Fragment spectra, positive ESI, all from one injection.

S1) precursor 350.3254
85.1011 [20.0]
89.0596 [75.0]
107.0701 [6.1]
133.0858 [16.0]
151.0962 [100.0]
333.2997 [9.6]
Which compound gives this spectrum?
Tentatively 2-[2-(2-tridecoxyethoxy)ethoxy]ethanol, CCCCCCCCCCCCCOCCOCCOCCO or a related isomer (C19H40O4, [M+NH4]+). Class: Organooxygen compounds. Estimated probability 0.57. Observed at 357 s.
Assigned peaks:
  333.2997 = C19H41O4+ loss of NH3
  151.0962 = C6H15O4+
  107.0701 = C4H11O3+
  85.1011 = C6H13+
Chance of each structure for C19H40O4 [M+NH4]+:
  0.57 2-[2-(2-tridecoxyethoxy)ethoxy]ethanol, CCCCCCCCCCCCCOCCOCCOCCO
  0.43 something else

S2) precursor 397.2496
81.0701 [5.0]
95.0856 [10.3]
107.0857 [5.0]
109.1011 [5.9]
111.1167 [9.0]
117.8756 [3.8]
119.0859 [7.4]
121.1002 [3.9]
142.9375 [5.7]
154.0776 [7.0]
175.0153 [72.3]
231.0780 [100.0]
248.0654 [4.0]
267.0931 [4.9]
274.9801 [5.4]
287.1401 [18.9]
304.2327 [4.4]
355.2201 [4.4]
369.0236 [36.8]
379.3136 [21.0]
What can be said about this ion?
Best ion formula, uncertain: C24H38KO2+. This ion alone may not settle the call. Estimated probability 0.77. Observed at 367 s.
Assigned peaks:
  287.1401 = C16H24KO2+
  231.0780 = C12H16KO2+
  175.0153 = C8H8KO2+
  119.0859 = C9H11+
  111.1167 = C8H15+
  109.1011 = C8H13+
  107.0857 = C8H11+
  95.0856 = C7H11+
  81.0701 = C6H9+

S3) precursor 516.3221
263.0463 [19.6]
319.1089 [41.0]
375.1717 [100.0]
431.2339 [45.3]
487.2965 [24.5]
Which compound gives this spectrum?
Best ion formula, uncertain: C32H42N3O3+. This scan alone may not settle the call. Estimated probability 0.64. Observed at 360 s.
Assigned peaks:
  487.2965 = C31H39N2O3+ loss of CH3N
  431.2339 = C27H31N2O3+ loss of C5H11N
  375.1717 = C23H23N2O3+
  319.1089 = C19H15N2O3+

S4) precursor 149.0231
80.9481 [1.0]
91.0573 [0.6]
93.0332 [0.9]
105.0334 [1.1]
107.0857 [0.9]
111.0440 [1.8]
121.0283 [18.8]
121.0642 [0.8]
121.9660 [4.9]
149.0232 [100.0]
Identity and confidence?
Ion formula C8H5O3+; adduct and structure open. This scan alone may not settle the call. Estimated probability 0.98. Observed at 369 s.
Assigned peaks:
  149.0232 = precursor
  121.0283 = C7H5O2+ loss of CO
  105.0334 = C7H5O+ loss of CO2
  93.0332 = C6H5O+ loss of C2O2

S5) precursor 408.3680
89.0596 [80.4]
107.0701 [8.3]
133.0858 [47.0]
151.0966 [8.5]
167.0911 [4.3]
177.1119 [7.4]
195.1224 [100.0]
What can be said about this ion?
Tentatively 2-[2-[2-(2-tetradecoxyethoxy)ethoxy]ethoxy]ethanol, CCCCCCCCCCCCCCOCCOCCOCCOCCO or a related isomer (C22H46O5, [M+NH4]+). Class: Organooxygen compounds. Estimated probability 0.64. Observed at 382 s.
Assigned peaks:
  195.1224 = C8H19O5+
  167.0911 = C6H15O5+
  151.0966 = C6H15O4+
  107.0701 = C4H11O3+
Chance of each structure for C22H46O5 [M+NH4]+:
  0.64 2-[2-[2-(2-tetradecoxyethoxy)ethoxy]ethoxy]ethanol, CCCCCCCCCCCCCCOCCOCCOCCOCCO
  0.36 something else

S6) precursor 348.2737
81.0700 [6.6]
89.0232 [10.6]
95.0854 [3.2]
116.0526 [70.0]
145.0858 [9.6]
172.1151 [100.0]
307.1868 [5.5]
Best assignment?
Best ion formula, uncertain: C18H38NO5+. This scan alone may not settle the call. Some main peaks are unassigned, so the spectrum may be mixed. Observed at 354 s.

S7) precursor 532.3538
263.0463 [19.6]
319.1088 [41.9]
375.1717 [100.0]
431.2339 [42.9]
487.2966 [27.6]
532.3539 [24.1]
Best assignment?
Mass differences fit C2H7N to 487.2966. Formula candidates: C31H51NO4P+ (96% of fragment height). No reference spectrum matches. Observed at 364 s.

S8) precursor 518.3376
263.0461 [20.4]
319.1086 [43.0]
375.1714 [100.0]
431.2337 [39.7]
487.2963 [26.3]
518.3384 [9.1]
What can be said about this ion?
Mass differences fit CH5N to 487.2963. Formula candidates: C30H49NO4P+ (97% of fragment height). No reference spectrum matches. Observed at 359 s.

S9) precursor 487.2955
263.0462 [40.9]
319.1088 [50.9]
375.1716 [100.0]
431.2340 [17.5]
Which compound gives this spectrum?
[M+H]+ of C29H43O4P; best candidate, uncertain: CC(C)(C)c1cc2c(c(C(C)(C)C)c1)OP(=O)(O)Oc1c(cc(C(C)(C)C)cc1C(C)(C)C)C2. Estimated probability 0.54. Observed at 378 s.
Assigned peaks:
  431.2340 = C25H36O4P+ loss of C4H8
  375.1716 = C21H28O4P+
  319.1088 = C17H20O4P+
  263.0462 = C13H12O4P+
Chance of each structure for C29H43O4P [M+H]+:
  0.54 CC(C)(C)c1cc2c(c(C(C)(C)C)c1)OP(=O)(O)Oc1c(cc(C(C)(C)C)cc1C(C)(C)C)C2
  0.04 CC(C)(C)c1ccc2c(C(C)(C)C)c1Cc1c(C(C)(C)C)ccc(c1C(C)(C)C)OP(=O)(O)O2
  0.04 COP1(=O)Oc2c(cc(C(C)(C)C)cc2C(C)(C)C)-c2cc(C(C)(C)C)cc(C(C)(C)C)c2O1
  0.04 CC(C)(C)c1cc2c(c(C(C)(C)C)c1)Cc1c(cc(C(C)(C)C)cc1C(C)(C)C)OP(=O)(O)O2
  0.34 something else

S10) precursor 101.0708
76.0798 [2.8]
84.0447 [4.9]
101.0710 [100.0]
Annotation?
C4H9N2O+; most likely C4H8N2O as [M+H]+. No structure assigned. This scan alone may not settle the call. Estimated probability 0.83. Observed at 383 s.
Assigned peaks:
  101.0710 = precursor
  84.0447 = C4H6NO+ loss of NH3

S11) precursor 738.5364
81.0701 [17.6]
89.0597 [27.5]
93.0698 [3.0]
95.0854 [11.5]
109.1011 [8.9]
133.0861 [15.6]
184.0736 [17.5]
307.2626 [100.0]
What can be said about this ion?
Tentatively CCCCCC=CCC=CCCCCCCCC(=O)OCCOCCOCCOCCOCCOCCOCCOCCOCCOCCO or a related isomer (C38H72O12, [M+NH4]+). Estimated probability 0.63. Observed at 380 s.
Assigned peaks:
  307.2626 = C20H35O2+
  184.0736 = C9H12O4+•
  133.0861 = C6H13O3+
  109.1011 = C8H13+
  95.0854 = C7H11+
  89.0597 = C4H9O2+
  81.0701 = C6H9+
Chance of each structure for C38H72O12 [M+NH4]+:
  0.63 CCCCCC=CCC=CCCCCCCCC(=O)OCCOCCOCCOCCOCCOCCOCCOCCOCCOCCO
  0.37 something else

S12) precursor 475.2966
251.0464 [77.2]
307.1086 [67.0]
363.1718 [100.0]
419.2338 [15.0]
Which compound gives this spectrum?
[M+H]+ of C28H43O4P; best candidate, uncertain: bis(2,4-ditert-butylphenyl) hydrogen phosphate, CC(C)(C)c1ccc(OP(=O)(O)Oc2ccc(C(C)(C)C)cc2C(C)(C)C)c(C(C)(C)C)c1. Estimated probability 0.51. Observed at 380 s.
Assigned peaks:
  419.2338 = C24H36O4P+ loss of C4H8
  363.1718 = C20H28O4P+
  307.1086 = C16H20O4P+
  251.0464 = C12H12O4P+
Chance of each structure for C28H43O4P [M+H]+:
  0.51 bis(2,4-ditert-butylphenyl) hydrogen phosphate, CC(C)(C)c1ccc(OP(=O)(O)Oc2ccc(C(C)(C)C)cc2C(C)(C)C)c(C(C)(C)C)c1
  0.49 something else

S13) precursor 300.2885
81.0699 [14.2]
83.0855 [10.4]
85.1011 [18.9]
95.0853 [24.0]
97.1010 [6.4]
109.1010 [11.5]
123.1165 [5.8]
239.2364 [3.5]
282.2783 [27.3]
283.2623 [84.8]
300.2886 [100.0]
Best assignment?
Likely Palmitoylethanolamide, CCCCCCCCCCCCCCCC(=O)NCCO or a close isomer (C18H37NO2, [M+H]+). Class: Organonitrogen compounds. Estimated probability 0.76. Observed at 352 s.
Assigned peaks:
  300.2886 = precursor
  283.2623 = C18H35O2+ loss of NH3
  282.2783 = C18H36NO+ loss of H2O
  239.2364 = C16H31O+ loss of C2H7NO
  123.1165 = C9H15+
  109.1010 = C8H13+
  97.1010 = C7H13+
  95.0853 = C7H11+
  85.1011 = C6H13+
  83.0855 = C6H11+
  81.0699 = C6H9+
Chance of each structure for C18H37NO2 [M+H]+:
  0.76 Palmitoylethanolamide, CCCCCCCCCCCCCCCC(=O)NCCO
  0.04 2-aminoethyl hexadecanoate, CCCCCCCCCCCCCCCC(=O)OCCN
  0.20 something else

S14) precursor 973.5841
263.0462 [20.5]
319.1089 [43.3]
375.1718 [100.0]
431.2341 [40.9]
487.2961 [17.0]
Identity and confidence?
Best ion formula, uncertain: C58H87O8P2+. Estimated probability 0.83. Observed at 361 s.
Assigned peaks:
  319.1089 = C17H20O4P+
  263.0462 = C13H12O4P+
Chance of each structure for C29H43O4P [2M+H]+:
  0.30 CC(C)(C)c1cc2c(c(C(C)(C)C)c1)OP(=O)(O)Oc1c(cc(C(C)(C)C)cc1C(C)(C)C)C2
  0.70 something else

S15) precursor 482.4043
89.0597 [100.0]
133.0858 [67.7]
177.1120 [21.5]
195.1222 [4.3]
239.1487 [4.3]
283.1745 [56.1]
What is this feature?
C25H56NO7+; most likely C25H52O7 as [M+NH4]+. No structure assigned. Estimated probability 0.89. Observed at 362 s.
Assigned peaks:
  283.1745 = C12H27O7+
  239.1487 = C10H23O6+
  195.1222 = C8H19O5+
Chance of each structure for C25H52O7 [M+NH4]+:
  0.27 CCCCCCCCCCCCCOCCOCCOCCOCCOCCOCCO
  0.08 CCCCCCCCCCCC(C)OCCOCCOCCOCCOCCOCCO (in silico)
  0.65 something else

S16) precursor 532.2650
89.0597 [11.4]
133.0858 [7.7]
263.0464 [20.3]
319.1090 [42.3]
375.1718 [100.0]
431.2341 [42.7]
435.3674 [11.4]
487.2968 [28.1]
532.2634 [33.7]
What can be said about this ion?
Small ions: 133.0858 C6H13O3+, 89.0597 C4H9O2+. Formula: undetermined. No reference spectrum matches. Observed at 368 s.

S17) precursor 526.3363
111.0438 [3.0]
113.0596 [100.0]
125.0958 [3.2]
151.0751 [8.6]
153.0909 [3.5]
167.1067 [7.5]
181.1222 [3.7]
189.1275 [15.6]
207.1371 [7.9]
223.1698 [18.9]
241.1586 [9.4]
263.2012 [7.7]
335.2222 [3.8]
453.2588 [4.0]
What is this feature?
C28H48NO8+; most likely C28H44O8 as [M+NH4]+. No structure assigned. Estimated probability 0.74. Observed at 383 s.
Assigned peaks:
  263.2012 = C17H27O2+
  241.1586 = C17H21O+
  223.1698 = C14H23O2+
  207.1371 = C13H19O2+
  189.1275 = C13H17O+
  167.1067 = C10H15O2+
  151.0751 = C9H11O2+
  113.0596 = C6H9O2+

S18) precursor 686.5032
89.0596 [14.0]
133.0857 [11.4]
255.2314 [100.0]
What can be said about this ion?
Tentatively CCCCCCCCCCCCCC(=O)OCCOCCOCCOCCOCCOCCOCCOCCOCCOCCO or a related isomer (C34H68O12, [M+NH4]+). Class: Fatty Acyls. Estimated probability 0.63. Observed at 362 s.
Assigned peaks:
  255.2314 = C16H31O2+
  133.0857 = C6H13O3+
  89.0596 = C4H9O2+
Chance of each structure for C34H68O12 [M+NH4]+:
  0.63 CCCCCCCCCCCCCC(=O)OCCOCCOCCOCCOCCOCCOCCOCCOCCOCCO
  0.37 something else

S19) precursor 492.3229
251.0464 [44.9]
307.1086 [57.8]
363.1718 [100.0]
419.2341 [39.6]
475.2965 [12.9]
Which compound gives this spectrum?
[M+NH4]+ of C28H43O4P; best candidate, uncertain: bis(2,4-ditert-butylphenyl) hydrogen phosphate, CC(C)(C)c1ccc(OP(=O)(O)Oc2ccc(C(C)(C)C)cc2C(C)(C)C)c(C(C)(C)C)c1. Class: Organic phosphoric acids and derivatives. Estimated probability 0.64. Observed at 380 s.
Assigned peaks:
  475.2965 = C28H44O4P+ loss of NH3
  419.2341 = C24H36O4P+ loss of C4H11N
  363.1718 = C20H28O4P+
  307.1086 = C16H20O4P+
  251.0464 = C12H12O4P+
Chance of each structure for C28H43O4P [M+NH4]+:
  0.64 bis(2,4-ditert-butylphenyl) hydrogen phosphate, CC(C)(C)c1ccc(OP(=O)(O)Oc2ccc(C(C)(C)C)cc2C(C)(C)C)c(C(C)(C)C)c1
  0.04 bis(2,6-ditert-butylphenyl) hydrogen phosphate, CC(C)(C)c1cccc(C(C)(C)C)c1OP(=O)(O)Oc1c(C(C)(C)C)cccc1C(C)(C)C
  0.03 bis(3,5-ditert-butylphenyl) hydrogen phosphate, CC(C)(C)c1cc(OP(=O)(O)Oc2cc(C(C)(C)C)cc(C(C)(C)C)c2)cc(C(C)(C)C)c1
  0.29 something else

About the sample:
Organism or sample type: Homo sapiens
Mass spectrometer: Q Exactive
Method: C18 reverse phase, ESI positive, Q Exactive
Material: tooth powder
Clinical group: no disease reported
Extract: methanol-water (1:1)
Dataset: phase2 1000 teeth
Accession: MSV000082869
